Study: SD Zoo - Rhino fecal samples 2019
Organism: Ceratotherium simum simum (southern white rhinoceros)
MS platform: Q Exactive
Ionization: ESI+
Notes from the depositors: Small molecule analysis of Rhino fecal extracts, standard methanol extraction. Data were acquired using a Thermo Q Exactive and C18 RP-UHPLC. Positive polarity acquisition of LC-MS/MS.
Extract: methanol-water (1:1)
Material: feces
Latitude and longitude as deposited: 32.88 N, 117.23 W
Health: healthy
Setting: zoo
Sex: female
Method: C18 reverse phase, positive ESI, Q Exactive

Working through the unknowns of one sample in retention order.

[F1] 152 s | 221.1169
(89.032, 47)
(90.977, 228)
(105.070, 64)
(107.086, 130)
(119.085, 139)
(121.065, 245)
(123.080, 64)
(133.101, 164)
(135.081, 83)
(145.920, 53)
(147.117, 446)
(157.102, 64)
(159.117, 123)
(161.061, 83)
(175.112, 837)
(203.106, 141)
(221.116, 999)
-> Losses from the precursor: H2O to 203.106, CH2O2 to 175.112, C2H2O3 to 147.117. Peaks explained: 175.112 C12H15O+, 147.117 C11H15+, 121.065 C8H9O+. C13H17O3+; most likely C13H16O3 as [M+H]+. No structure assigned.
Candidates for C13H16O3 [M+H]+, with the chance of each: 7a-but-1-enyl-3a-methyl-4,5-dihydro-2-benzofuran-1,3-dione, CCC=CC12C=CCCC1(C)C(=O)OC2=O (0.13); 3,3,4-tris(prop-1-enyl)oxolane-2,5-dione, CC=CC1C(=O)OC(=O)C1(C=CC)C=CC (0.04); CC12CC=C3CCCCC3C1C(=O)OC2=O (0.03); none of these (0.80)

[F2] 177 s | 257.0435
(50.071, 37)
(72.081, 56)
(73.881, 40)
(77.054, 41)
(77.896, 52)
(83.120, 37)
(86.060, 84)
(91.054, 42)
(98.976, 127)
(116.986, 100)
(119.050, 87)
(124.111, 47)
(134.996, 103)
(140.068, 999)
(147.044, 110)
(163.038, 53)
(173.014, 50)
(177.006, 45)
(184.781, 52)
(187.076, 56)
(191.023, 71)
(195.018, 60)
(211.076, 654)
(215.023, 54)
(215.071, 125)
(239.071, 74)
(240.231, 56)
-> Small ions: 86.060 C4H8NO+, 72.081 C4H10N+. No confident formula. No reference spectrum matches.

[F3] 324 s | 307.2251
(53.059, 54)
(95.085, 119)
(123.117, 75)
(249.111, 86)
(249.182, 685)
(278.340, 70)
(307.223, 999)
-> Fragment formulas: 249.182 C14H26NaO2+, 95.085 C7H11+. Tentative composition C17H32NaO3+.

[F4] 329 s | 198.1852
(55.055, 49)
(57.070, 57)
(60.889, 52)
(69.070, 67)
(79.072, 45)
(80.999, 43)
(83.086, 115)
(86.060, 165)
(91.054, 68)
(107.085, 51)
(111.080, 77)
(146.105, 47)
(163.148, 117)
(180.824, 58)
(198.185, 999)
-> Losses from the precursor: H2O + NH3 to 163.148. Fragments: 163.148 C12H19+, 111.080 C7H11O+, 86.060 C4H8NO+, 83.086 C6H11+. C12H24NO+; most likely C12H23NO as [M+H]+. No structure assigned.

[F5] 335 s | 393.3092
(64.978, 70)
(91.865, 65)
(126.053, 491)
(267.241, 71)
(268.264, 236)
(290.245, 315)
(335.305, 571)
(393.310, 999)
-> Assigned ions: 335.305 C19H40N2NaO+, 290.245 C17H33NNaO+, 268.264 C17H34NO+, 126.053 C4H9NNaO2+. [M+Na]+ of C21H42N2O3; probably Myristamidopropyl betaine, CCCCCCCCCCCCCC(=O)NCCC[N+](C)(C)CC(=O)[O-] or a near isomer. Class: Carboxylic acids and derivatives.
Candidates for C21H42N2O3 [M+Na]+, with the chance of each: Myristamidopropyl betaine, CCCCCCCCCCCCCC(=O)NCCC[N+](C)(C)CC(=O)[O-] (0.74); none of these (0.26)

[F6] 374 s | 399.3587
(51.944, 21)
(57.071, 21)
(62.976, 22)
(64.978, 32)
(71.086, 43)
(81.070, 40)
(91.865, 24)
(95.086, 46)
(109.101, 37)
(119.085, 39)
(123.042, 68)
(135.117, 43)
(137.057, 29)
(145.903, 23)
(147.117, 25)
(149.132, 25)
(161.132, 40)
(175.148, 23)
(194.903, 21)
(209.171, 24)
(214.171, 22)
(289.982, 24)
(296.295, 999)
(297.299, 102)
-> Fragment formulas: 296.295 C19H38NO+, 161.132 C12H17+, 135.117 C10H15+, 95.086 C7H11+, 81.070 C6H9+, 71.086 C5H11+. C23H47N2O3+; most likely C23H46N2O3 as [M+H]+. No structure assigned.
Candidates for C23H46N2O3 [M+H]+, with the chance of each: pendecamaine, CCCCCCCCCCCCCCCC(=O)NCCC[N+](C)(C)CC(=O)[O-] (0.30); none of these (0.70)

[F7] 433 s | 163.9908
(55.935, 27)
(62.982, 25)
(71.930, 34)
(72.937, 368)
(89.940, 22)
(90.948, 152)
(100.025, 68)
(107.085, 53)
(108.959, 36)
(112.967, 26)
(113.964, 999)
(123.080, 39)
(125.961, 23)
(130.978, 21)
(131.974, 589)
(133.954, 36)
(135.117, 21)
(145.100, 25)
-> Reads as inorganic or metal-containing ion.

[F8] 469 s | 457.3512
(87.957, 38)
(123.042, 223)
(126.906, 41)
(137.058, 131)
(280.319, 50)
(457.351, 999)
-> Tentative composition C24H50NaO6+. This scan alone may not settle the call.
